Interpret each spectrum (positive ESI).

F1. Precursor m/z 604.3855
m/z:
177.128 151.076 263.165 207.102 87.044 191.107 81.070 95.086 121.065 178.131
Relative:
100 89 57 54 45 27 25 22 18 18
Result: Tentatively Cc1cc(CCC(=O)OCCOCCOCCOC(=O)CCc2cc(C)c(O)c(C(C)(C)C)c2)cc(C(C)(C)C)c1O (C34H50O8, [M+NH4]+). (p = 0.54). Elutes at 380 s.
Structure candidates for C34H50O8 [M+NH4]+, most likely first: Cc1cc(CCC(=O)OCCOCCOCCOC(=O)CCc2cc(C)c(O)c(C(C)(C)C)c2)cc(C(C)(C)C)c1O (54%) | Cc1cc(CCC(=O)OCCOCCOCCOC(=O)CCc2cc(C)cc(C(C)(C)C)c2O)c(O)c(C(C)(C)C)c1 (3%) | not listed (43%)
Peak formulas, by exact mass: 81.070 C6H9+ | 87.044 C4H7O2+ | 95.086 C7H11+ | 121.065 C8H9O+ | 151.076 C9H11O2+ | 177.128 C12H17O+ | 191.107 C12H15O2+ | 207.102 C12H15O3+ | 263.165 C16H23O3+

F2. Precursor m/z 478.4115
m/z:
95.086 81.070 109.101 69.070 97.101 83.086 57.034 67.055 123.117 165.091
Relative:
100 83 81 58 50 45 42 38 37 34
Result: Best ion formula, uncertain: C26H56NO6+. This ion alone may not settle the call. (p = 0.73). Elutes at 381 s.
Peak formulas, by exact mass: 57.034 C3H5O+ | 67.055 C5H7+ | 69.070 C5H9+ | 81.070 C6H9+ | 83.086 C6H11+ | 95.086 C7H11+ | 97.101 C7H13+ | 109.101 C8H13+ | 123.117 C9H15+ | 165.091 C10H13O2+

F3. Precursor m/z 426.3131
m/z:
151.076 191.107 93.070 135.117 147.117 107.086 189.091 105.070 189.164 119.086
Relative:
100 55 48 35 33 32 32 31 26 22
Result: By mass alone: 151.076 C9H11O2+, 147.117 C11H15+, 135.117 C10H15+, 119.086 C9H11+, 107.086 C8H11+, 105.070 C8H9+, 93.070 C7H9+. Formula candidates: C26H40N3O2+, score 0.45. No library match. Elutes at 381 s.

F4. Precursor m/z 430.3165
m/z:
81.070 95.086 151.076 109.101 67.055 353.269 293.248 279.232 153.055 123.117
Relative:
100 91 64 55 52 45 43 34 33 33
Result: Best ion formula, uncertain: C23H44NO6+. (p = 0.53). Elutes at 382 s.
Peak formulas, by exact mass: 67.055 C5H7+ | 81.070 C6H9+ | 95.086 C7H11+ | 109.101 C8H13+ | 123.117 C9H15+ | 151.076 C9H11O2+ | 153.055 C8H9O3+ | 279.232 C18H31O2+ | 293.248 C19H33O2+ | 353.269 C21H37O4+

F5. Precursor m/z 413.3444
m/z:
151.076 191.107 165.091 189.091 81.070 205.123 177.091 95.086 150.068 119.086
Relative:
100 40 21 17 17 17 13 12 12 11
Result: By mass alone: 151.076 C9H11O2+, 119.086 C9H11+, 95.086 C7H11+, 81.070 C6H9+. Formula candidates: C25H49O2S+, score 0.12. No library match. Elutes at 382 s.

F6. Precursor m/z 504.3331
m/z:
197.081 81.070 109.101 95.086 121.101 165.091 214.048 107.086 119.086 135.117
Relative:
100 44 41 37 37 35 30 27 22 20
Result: C29H46NO6+; most likely C29H42O6 as [M+NH4]+. No structure assigned. (p = 0.83). Elutes at 382 s.
Peak formulas, by exact mass: 81.070 C6H9+ | 95.086 C7H11+ | 107.086 C8H11+ | 109.101 C8H13+ | 119.086 C9H11+ | 135.117 C10H15+ | 165.091 C10H13O2+ | 197.081 C10H13O4+ | 214.048 C9H10O6+•

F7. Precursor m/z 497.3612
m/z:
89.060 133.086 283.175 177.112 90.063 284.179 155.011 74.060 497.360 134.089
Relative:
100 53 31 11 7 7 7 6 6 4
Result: Best ion formula, uncertain: C30H50NaO4+. This ion alone may not settle the call. (p = 0.86). Elutes at 383 s.

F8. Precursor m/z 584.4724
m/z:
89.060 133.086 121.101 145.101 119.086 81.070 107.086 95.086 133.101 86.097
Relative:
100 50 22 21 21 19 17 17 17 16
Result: C30H66NO9+; most likely C30H62O9 as [M+NH4]+. No structure assigned. A better scan would help confirm this. (p = 0.80). Elutes at 383 s.
Structure candidates for C30H62O9 [M+NH4]+, most likely first: CCCCCCCCCCCCCCOCCOCCOCCOCCOCCOCCOCCOCCO (25%) | not listed (75%)
Peak formulas, by exact mass: 81.070 C6H9+ | 89.060 C4H9O2+ | 95.086 C7H11+ | 107.086 C8H11+ | 119.086 C9H11+ | 133.086 C6H13O3+ | 133.101 C10H13+ | 145.101 C11H13+

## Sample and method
Sample origin: Mus musculus
Mass spectrometer: Q Exactive
Preparation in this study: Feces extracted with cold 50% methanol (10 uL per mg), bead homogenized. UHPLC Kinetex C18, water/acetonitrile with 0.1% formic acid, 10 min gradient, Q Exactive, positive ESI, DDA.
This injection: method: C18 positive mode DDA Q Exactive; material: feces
Data set: Maternal Infant Mouse Antibiotics
